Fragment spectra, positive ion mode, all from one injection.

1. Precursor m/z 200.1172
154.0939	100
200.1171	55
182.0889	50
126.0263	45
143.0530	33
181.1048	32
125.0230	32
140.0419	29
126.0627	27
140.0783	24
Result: Formula: undetermined. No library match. Retention time: 3.9 min.

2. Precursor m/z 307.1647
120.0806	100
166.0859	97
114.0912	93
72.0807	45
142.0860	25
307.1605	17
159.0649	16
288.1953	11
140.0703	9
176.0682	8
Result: [M+H]+ of C16H22N2O4; a weak lead is Acetyl-valyl-phenylalanine, CC(=O)NC(C(=O)NC(Cc1ccccc1)C(=O)O)C(C)C or something close to it. Retention time: 3.8 min.
Peak assignments: 166.0859: C9H12NO2+; 159.0649: C7H11O4+; 142.0860: C7H12NO2+; 140.0703: C7H10NO2+; 120.0806: C8H10N+; 114.0912: C6H12NO+; 72.0807: C4H10N+
Ranked candidates for C16H22N2O4 [M+H]+: Acetyl-valyl-phenylalanine, CC(=O)NC(C(=O)NC(Cc1ccccc1)C(=O)O)C(C)C (0.54); not listed (0.46)

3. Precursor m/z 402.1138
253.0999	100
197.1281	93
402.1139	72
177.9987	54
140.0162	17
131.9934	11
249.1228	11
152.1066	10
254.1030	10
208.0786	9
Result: Candidate ion formulas, none certain: C16H24N3O5S2+, score 0.63. If right, neutral C16H23N3O5S2, [M+H]+. Assuming C16H24N3O5S2+: fragments: 253.0999 C12H17N2O2S+, 249.1228 C13H17N2O3+, 208.0786 C11H14NOS+, 197.1281 C10H17N2O2+, 177.9987 C5H8NO2S2+, 152.1066 C9H14NO+, 140.0162 C6H6NOS+. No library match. Retention time: 3.9 min.

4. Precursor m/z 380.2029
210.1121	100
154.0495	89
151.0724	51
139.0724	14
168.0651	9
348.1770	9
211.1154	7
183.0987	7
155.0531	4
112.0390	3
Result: By mass alone: 168.0651 C8H10NO3+, 154.0495 C7H8NO3+. Formula: undetermined. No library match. Retention time: 3.7 min.

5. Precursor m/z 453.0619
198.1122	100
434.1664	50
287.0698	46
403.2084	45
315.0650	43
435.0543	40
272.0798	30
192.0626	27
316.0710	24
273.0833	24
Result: Formula: undetermined. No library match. Retention time: 3.9 min.

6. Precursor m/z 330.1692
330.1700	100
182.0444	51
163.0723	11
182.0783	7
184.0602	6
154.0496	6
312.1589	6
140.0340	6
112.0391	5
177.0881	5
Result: Ion formula probably C19H24NO4+. Retention time: 3.8 min.
Peak assignments: 330.1700: C19H24NO4+ (precursor); 312.1589: C19H22NO3+ (loss of H2O); 184.0602: C8H10NO4+; 182.0444: C8H8NO4+; 154.0496: C7H8NO3+; 140.0340: C6H6NO3+; 112.0391: C5H6NO2+

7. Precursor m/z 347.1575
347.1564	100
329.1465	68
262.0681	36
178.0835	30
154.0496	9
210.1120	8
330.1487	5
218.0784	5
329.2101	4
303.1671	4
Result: Mass differences fit H2O to 329.1465. By mass alone: 154.0496 C7H8NO3+. Candidate ion formulas, none certain: C16H24N2NaO5+, score 0.24. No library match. Retention time: 4.0 min.

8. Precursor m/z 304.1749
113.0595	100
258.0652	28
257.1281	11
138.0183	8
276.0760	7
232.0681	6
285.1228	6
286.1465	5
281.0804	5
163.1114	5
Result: Ion formula probably C14H26NO6+. Class: Carboxylic acids and derivatives. Retention time: 3.8 min.
Peak assignments: 163.1114: C11H15O+; 138.0183: C6H4NO3+; 113.0595: C6H9O2+

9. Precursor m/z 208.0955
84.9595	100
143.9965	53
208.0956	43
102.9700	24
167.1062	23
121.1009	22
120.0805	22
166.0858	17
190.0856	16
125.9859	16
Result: Mass differences fit H2O to 190.0856, C2H2O to 166.0858. By mass alone: 121.1009 C9H13+, 120.0805 C8H10N+. Formula: undetermined. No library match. Retention time: 3.6 min.

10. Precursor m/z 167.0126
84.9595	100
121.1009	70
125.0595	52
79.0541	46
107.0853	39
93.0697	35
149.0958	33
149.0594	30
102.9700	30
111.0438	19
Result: Reads as inorganic or metal-containing ion. A better scan would help confirm this. Retention time: 3.8 min.

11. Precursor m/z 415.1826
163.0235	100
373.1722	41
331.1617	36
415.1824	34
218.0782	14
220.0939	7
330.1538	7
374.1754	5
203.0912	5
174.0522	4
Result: Ion formula probably C20H28N2NaO6+. This ion alone may not settle the call. Retention time: 3.9 min.
Peak assignments: 415.1824: C20H28N2NaO6+ (precursor); 373.1722: C18H26N2NaO5+ (loss of C2H2O); 331.1617: C16H24N2NaO4+ (loss of C4H4O2); 220.0939: C10H15NNaO3+; 218.0782: C10H13NNaO3+; 203.0912: C9H15O5+; 174.0522: C8H9NNaO2+; 163.0235: C5H7O6+

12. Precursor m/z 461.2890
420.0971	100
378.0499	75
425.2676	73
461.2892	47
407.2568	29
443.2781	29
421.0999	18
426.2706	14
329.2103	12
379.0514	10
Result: Likely formula C27H40O6 ([M+H]+, ion C27H41O6+). Some main peaks are unassigned, so the spectrum may be mixed. Retention time: 3.8 min.

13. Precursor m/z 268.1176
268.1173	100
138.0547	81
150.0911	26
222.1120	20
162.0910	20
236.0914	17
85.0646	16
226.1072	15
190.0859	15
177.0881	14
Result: Ion formula probably C13H18NO5+. Retention time: 3.8 min.
Peak assignments: 268.1173: C13H18NO5+ (precursor); 236.0914: C12H14NO4+ (loss of CH4O); 226.1072: C11H16NO4+ (loss of C2H2O); 222.1120: C12H16NO3+ (loss of CH2O2); 190.0859: C11H12NO2+ (loss of C2H6O3); 162.0910: C10H12NO+; 150.0911: C9H12NO+; 138.0547: C7H8NO2+; 85.0646: C5H9O+

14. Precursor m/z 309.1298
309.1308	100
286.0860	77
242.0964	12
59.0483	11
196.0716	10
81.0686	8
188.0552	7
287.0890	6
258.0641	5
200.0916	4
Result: Ion formula probably C14H22NaO6+. This spectrum alone may not be enough to confirm it. Retention time: 3.6 min.

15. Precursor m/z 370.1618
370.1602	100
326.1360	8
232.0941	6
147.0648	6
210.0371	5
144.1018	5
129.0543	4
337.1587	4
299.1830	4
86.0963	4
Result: Likely formula C19H25NO5 ([M+Na]+, ion C19H25NNaO5+). A better scan would help confirm this. Retention time: 3.7 min.
Peak assignments: 370.1602: C19H25NNaO5+ (precursor); 326.1360: C17H21NNaO4+ (loss of C2H4O); 232.0941: C11H15NNaO3+; 210.0371: C7H9NNaO5+; 147.0648: C6H11O4+; 144.1018: C7H14NO2+; 129.0543: C6H9O3+; 86.0963: C5H12N+

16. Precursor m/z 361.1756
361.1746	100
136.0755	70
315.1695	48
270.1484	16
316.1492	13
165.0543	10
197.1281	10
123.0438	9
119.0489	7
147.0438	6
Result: Ion formula probably C19H25N2O5+. Retention time: 3.7 min.
Peak assignments: 361.1746: C19H25N2O5+ (precursor); 315.1695: C18H23N2O3+ (loss of CH2O2); 270.1484: C17H20NO2+ (loss of C2H5NO3); 197.1281: C10H17N2O2+; 165.0543: C9H9O3+; 147.0438: C9H7O2+; 136.0755: C8H10NO+; 123.0438: C7H7O2+; 119.0489: C8H7O+

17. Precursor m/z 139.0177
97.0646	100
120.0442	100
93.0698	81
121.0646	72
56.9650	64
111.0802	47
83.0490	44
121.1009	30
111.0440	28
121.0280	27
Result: Formula: undetermined. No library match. Retention time: 3.7 min.

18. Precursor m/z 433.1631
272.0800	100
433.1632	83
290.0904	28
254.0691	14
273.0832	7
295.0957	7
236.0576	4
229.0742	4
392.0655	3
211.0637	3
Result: Candidate ion formulas, none certain: C18H29N2O8S+, score 0.53. Assuming C18H29N2O8S+: fragments: 295.0957 C10H19N2O6S+, 290.0904 C8H20NO8S+, 272.0800 C8H18NO7S+, 254.0691 C8H16NO6S+, 229.0742 C7H17O6S+. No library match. Retention time: 3.9 min.

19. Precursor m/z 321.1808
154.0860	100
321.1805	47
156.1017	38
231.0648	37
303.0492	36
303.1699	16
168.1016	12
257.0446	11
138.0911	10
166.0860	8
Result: Mass differences fit H2O to 303.1699. Candidate ion formulas, none certain: C17H25N2O4+, score 0.53. If right, neutral C17H24N2O4, [M+H]+. Assuming C17H25N2O4+: fragments: 303.1699 C17H23N2O3+, 168.1016 C9H14NO2+, 166.0860 C9H12NO2+, 156.1017 C8H14NO2+, 154.0860 C8H12NO2+, 138.0911 C8H12NO+. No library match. Retention time: 3.7 min.

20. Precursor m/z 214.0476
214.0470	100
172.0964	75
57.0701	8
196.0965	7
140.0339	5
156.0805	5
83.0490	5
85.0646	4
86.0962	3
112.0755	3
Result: By mass alone: 140.0339 C6H6NO3+, 83.0490 C5H7O+, 57.0701 C4H9+. Formula: undetermined. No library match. Retention time: 4.0 min.

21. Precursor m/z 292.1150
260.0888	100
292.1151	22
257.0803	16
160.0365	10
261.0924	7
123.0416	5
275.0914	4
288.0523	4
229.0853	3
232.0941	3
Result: Likely formula C13H19NO5 ([M+Na]+, ion C13H19NNaO5+). Retention time: 4.1 min.
Peak assignments: 292.1151: C13H19NNaO5+ (precursor); 260.0888: C12H15NNaO4+ (loss of CH4O); 160.0365: C7H7NNaO2+; 123.0416: C5H8NaO2+

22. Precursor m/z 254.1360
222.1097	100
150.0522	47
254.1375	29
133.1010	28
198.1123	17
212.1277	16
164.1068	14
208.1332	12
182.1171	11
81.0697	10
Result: Ion formula probably C13H20NO4+. Retention time: 3.8 min.

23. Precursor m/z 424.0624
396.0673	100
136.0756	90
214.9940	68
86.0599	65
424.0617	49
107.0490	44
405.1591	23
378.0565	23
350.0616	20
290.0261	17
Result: Likely formula C17H17N3O6S2 ([M+H]+, ion C17H18N3O6S2+). Retention time: 3.8 min.
Peak assignments: 424.0617: C17H18N3O6S2+ (precursor); 396.0673: C16H18N3O5S2+ (loss of CO); 378.0565: C16H16N3O4S2+ (loss of CH2O2); 350.0616: C15H16N3O3S2+ (loss of C2H2O3); 290.0261: C9H12N3O4S2+; 136.0756: C8H10NO+; 107.0490: C7H7O+; 86.0599: C4H8NO+

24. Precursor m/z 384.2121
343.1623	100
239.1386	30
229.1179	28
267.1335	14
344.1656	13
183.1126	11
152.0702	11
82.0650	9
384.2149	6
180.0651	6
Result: The ion is C18H30N3O6+. A better scan would help confirm this. Some main peaks are unassigned, so the spectrum may be mixed. Retention time: 3.7 min.

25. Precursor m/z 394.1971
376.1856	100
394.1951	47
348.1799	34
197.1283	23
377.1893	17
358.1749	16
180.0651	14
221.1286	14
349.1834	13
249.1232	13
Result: Ion formula probably C19H28N3O6+. Retention time: 3.9 min.
Peak assignments: 394.1951: C19H28N3O6+ (precursor); 376.1856: C19H26N3O5+ (loss of H2O); 358.1749: C19H24N3O4+ (loss of 2 H2O); 249.1232: C13H17N2O3+; 221.1286: C12H17N2O2+; 197.1283: C10H17N2O2+; 180.0651: C9H10NO3+

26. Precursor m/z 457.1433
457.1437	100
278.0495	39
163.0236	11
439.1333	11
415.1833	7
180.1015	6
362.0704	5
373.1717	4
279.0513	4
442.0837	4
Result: Mass differences fit H2O to 439.1333. Candidate ion formulas, none certain: C19H25N2O11+, score 0.61. If right, neutral C19H24N2O11, [M+H]+. Assuming C19H25N2O11+: assigned ions: 439.1333 C19H23N2O10+, 362.0704 C13H16NO11+, 278.0495 C9H12NO9+, 180.1015 C10H14NO2+, 163.0236 C5H7O6+. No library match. Retention time: 3.9 min.

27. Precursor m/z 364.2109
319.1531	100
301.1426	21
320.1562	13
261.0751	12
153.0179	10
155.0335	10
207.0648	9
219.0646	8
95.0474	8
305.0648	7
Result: Likely formula C20H26O5 ([M+NH4]+, ion C20H30NO5+). Retention time: 3.6 min.
Peak assignments: 319.1531: C18H23O5+ (loss of C2H7N); 301.1426: C18H21O4+ (loss of C2H9NO); 219.0646: C12H11O4+; 207.0648: C11H11O4+; 155.0335: C7H7O4+; 153.0179: C7H5O4+

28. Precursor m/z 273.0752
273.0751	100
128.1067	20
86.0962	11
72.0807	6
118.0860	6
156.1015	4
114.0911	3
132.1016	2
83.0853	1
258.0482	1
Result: By mass alone: 156.1015 C8H14NO2+, 132.1016 C6H14NO2+, 128.1067 C7H14NO+, 118.0860 C5H12NO2+, 114.0911 C6H12NO+, 86.0962 C5H12N+, 83.0853 C6H11+, 72.0807 C4H10N+. Formula: undetermined. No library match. Retention time: 3.6 min.

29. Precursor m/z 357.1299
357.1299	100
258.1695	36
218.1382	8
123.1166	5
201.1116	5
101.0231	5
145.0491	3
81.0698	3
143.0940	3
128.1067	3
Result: Likely formula C18H22O6 ([M+Na]+, ion C18H22NaO6+). Retention time: 3.7 min.

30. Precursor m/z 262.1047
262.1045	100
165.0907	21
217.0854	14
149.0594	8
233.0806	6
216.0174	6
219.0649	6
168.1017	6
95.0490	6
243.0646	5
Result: Ion formula probably C12H17NNaO4+. A better scan would help confirm this. Retention time: 3.7 min.
Peak assignments: 262.1045: C12H17NNaO4+ (precursor); 168.1017: C9H14NO2+ (loss of C3H3NaO2); 165.0907: C10H13O2+ (loss of C2H4NNaO2); 149.0594: C9H9O2+; 95.0490: C6H7O+
Ranked candidates for C12H17NO4 [M+Na]+: Dihydroisoflavipucine, Cc1cc2c(c(=O)[nH]1)OC(C(O)CC(C)C)O2 (0.12); not listed (0.88)

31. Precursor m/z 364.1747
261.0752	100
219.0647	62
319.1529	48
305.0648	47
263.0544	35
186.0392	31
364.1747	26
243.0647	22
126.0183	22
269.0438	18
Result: Likely formula C19H25NO6 ([M+H]+, ion C19H26NO6+). Retention time: 3.6 min.
Peak assignments: 364.1747: C19H26NO6+ (precursor); 319.1529: C18H23O5+ (loss of CH3NO); 263.0544: C13H11O6+; 261.0752: C14H13O5+; 219.0647: C12H11O4+; 186.0392: C7H8NO5+; 126.0183: C5H4NO3+

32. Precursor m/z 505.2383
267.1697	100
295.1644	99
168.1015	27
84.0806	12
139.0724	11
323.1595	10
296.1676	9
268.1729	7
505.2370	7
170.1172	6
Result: By mass alone: 170.1172 C9H16NO2+, 84.0806 C5H10N+. Formula: undetermined. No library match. Retention time: 3.7 min.

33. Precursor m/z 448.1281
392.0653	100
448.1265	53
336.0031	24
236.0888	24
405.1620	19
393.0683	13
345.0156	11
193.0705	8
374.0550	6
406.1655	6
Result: Mass differences fit C4H8 to 392.0653. Candidate ion formulas, none certain: C18H28NO8P2+, score 0.18. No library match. Retention time: 3.9 min.

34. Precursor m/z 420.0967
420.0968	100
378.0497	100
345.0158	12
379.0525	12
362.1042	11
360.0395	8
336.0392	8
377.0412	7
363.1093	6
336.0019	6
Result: Probably not a sample metabolite as such: iron adduct ion, FeC18H24N2O6+. Retention time: 3.6 min.

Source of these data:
Source: Alternaria
Instrument: Q Exactive
Study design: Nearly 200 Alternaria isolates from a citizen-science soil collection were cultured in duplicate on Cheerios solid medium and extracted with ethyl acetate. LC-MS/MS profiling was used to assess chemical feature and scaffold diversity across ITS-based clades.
Material: fungal culture extract
Time: 3 weeks
Method: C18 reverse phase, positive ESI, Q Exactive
Extract: ethyl acetate
Project: Chemical and Genetic Fungal Diversity
Keywords: LCMS, ALTERNARIA
Repository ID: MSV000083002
